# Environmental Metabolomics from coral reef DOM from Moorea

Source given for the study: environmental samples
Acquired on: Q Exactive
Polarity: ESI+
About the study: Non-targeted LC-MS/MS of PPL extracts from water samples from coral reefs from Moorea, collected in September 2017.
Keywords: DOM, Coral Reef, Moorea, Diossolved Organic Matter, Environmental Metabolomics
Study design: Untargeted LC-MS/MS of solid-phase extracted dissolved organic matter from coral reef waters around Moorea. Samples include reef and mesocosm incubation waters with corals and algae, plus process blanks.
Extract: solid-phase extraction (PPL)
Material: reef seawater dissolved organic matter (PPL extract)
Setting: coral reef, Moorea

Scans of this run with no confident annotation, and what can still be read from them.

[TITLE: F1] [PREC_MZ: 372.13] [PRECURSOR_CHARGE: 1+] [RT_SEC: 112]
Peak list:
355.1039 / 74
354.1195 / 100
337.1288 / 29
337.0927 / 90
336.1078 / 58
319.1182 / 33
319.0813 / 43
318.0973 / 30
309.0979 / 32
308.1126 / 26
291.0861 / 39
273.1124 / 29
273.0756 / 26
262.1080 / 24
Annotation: Unassigned.

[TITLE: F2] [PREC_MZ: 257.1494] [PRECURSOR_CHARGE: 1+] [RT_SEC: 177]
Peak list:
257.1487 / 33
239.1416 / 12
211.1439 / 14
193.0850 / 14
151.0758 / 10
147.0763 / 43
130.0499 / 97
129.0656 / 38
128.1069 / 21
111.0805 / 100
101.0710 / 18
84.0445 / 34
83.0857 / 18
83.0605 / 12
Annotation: Fragments with one fitting formula: 151.0758 C9H11O2+, 147.0763 C5H11N2O3+, 130.0499 C5H8NO3+, 129.0656 C5H9N2O2+, 128.1069 C7H14NO+, 111.0805 C7H11O+, 101.0710 C4H9N2O+, 84.0445 C4H6NO+, 83.0857 C6H11+, 83.0605 C4H7N2+. Possible markers: 84.0445 (glutamate or glutamine fragment).

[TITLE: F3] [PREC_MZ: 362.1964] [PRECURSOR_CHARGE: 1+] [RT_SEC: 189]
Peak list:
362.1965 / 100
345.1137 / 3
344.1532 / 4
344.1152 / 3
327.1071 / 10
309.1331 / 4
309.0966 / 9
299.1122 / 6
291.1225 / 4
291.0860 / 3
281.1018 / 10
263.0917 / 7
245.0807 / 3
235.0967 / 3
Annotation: No annotation.

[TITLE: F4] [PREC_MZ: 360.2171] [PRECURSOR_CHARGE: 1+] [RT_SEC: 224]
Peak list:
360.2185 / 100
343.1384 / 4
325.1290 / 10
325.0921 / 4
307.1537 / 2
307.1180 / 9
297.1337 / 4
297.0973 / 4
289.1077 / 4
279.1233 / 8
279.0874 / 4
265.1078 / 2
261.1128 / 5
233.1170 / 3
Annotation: No confident match or formula.

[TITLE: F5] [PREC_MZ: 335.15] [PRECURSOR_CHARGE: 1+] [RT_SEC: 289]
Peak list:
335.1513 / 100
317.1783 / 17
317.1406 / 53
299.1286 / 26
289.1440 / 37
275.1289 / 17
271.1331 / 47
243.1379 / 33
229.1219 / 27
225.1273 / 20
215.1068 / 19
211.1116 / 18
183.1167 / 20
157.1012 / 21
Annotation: Fragments with one fitting formula: 157.1012 C12H13+.

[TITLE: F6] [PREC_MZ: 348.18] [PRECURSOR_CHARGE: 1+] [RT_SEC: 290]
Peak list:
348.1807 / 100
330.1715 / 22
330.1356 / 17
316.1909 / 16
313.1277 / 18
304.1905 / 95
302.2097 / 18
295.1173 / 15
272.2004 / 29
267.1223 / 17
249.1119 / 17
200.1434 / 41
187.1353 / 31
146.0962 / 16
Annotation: Fragments with one fitting formula: 146.0962 C10H12N+.

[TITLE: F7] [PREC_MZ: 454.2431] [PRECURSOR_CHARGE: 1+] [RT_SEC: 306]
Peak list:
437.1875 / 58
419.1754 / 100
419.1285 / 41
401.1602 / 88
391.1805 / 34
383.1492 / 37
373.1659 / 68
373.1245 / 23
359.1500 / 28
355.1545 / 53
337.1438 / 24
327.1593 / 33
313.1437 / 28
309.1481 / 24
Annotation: No confident match or formula.

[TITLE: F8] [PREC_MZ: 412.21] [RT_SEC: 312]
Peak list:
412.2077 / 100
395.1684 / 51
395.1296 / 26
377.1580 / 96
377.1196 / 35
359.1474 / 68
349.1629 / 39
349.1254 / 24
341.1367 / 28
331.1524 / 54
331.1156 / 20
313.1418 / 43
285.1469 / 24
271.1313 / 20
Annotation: No confident match or formula.

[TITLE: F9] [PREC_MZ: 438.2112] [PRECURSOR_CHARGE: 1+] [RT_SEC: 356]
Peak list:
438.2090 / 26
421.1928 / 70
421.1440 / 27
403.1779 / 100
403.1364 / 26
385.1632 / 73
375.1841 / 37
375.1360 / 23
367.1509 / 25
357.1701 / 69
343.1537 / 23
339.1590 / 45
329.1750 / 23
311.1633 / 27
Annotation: No annotation.

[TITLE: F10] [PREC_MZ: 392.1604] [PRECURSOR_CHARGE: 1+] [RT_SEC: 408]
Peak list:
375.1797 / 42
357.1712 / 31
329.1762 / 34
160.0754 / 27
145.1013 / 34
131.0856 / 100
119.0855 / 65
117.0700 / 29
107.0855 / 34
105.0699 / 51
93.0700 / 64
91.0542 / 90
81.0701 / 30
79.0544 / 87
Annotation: Fragments with one fitting formula: 160.0754 C10H10NO+, 145.1013 C11H13+, 131.0856 C10H11+, 119.0855 C9H11+, 117.0700 C9H9+, 107.0855 C8H11+, 105.0699 C8H9+, 93.0700 C7H9+, 91.0542 C7H7+, 81.0701 C6H9+, 79.0544 C6H7+. Possible markers: 91.0542 (benzyl or tropylium).

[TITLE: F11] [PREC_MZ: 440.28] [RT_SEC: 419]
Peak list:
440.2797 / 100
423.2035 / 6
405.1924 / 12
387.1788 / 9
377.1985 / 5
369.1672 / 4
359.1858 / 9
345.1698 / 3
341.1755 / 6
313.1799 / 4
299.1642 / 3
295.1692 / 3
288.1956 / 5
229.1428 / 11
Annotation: No confident match or formula.

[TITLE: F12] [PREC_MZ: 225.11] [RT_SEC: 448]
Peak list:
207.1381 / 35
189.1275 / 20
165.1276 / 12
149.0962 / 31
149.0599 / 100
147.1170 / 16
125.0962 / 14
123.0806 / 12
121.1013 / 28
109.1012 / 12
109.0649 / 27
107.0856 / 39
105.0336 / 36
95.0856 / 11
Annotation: Fragments with one fitting formula: 125.0962 C8H13O+, 109.1012 C8H13+, 95.0856 C7H11+.

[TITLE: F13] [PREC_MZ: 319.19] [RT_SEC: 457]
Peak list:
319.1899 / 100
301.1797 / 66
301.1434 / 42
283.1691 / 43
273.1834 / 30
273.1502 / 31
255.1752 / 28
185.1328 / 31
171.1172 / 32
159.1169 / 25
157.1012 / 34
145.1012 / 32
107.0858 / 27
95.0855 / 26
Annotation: Fragments with one fitting formula: 171.1172 C13H15+, 159.1169 C12H15+, 157.1012 C12H13+, 145.1012 C11H13+, 107.0858 C8H11+, 95.0855 C7H11+.

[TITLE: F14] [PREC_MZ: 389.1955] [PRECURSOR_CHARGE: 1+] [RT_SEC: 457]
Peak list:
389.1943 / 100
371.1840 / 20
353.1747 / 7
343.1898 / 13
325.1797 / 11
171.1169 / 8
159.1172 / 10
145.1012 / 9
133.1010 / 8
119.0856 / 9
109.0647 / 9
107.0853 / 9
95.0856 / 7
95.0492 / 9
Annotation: Fragments with one fitting formula: 171.1169 C13H15+, 159.1172 C12H15+, 145.1012 C11H13+, 133.1010 C10H13+, 119.0856 C9H11+, 109.0647 C7H9O+, 107.0853 C8H11+, 95.0856 C7H11+, 95.0492 C6H7O+.

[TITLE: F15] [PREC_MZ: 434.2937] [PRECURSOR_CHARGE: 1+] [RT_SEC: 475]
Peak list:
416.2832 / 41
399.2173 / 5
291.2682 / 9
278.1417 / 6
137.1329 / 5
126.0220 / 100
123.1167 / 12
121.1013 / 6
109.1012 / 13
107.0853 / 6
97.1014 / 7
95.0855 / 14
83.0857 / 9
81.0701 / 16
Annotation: Fragments with one fitting formula: 137.1329 C10H17+, 123.1167 C9H15+, 121.1013 C9H13+, 109.1012 C8H13+, 107.0853 C8H11+, 97.1014 C7H13+, 95.0855 C7H11+, 83.0857 C6H11+, 81.0701 C6H9+.

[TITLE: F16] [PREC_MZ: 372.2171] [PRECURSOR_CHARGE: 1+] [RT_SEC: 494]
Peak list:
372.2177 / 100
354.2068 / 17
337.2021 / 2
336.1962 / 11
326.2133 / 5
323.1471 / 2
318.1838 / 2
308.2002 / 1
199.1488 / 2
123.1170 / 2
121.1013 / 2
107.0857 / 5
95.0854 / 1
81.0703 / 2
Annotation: Fragments with one fitting formula: 123.1170 C9H15+, 121.1013 C9H13+, 107.0857 C8H11+, 95.0854 C7H11+, 81.0703 C6H9+.

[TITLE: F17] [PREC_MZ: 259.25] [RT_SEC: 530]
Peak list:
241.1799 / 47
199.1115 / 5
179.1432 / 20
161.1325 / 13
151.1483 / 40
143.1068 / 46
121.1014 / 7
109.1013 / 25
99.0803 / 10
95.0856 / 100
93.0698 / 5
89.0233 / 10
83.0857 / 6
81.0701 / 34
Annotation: Unknown.

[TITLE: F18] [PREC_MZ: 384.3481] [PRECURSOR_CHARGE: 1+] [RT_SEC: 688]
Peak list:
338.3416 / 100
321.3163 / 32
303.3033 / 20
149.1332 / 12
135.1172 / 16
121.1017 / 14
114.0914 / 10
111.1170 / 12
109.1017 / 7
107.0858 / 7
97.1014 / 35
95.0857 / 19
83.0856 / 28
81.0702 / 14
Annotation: Fragments with one fitting formula: 135.1172 C10H15+, 121.1017 C9H13+, 114.0914 C6H12NO+, 111.1170 C8H15+, 109.1017 C8H13+, 107.0858 C8H11+, 97.1014 C7H13+, 95.0857 C7H11+, 83.0856 C6H11+, 81.0702 C6H9+.
